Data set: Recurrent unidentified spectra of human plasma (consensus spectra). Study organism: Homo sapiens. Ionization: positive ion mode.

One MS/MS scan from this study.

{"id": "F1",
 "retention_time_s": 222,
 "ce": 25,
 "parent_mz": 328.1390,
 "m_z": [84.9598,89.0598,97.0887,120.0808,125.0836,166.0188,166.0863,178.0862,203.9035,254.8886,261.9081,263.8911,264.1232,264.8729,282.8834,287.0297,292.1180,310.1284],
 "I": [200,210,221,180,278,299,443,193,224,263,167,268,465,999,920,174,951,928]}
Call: Neutral losses: H2O to 310.1284, 2 H2O to 292.1180, CH2O2 + H2O to 264.1232, C6H10O5 to 166.0863. Ion formula probably C15H22NO7+. Much of the strong signal is not assigned to this ion.
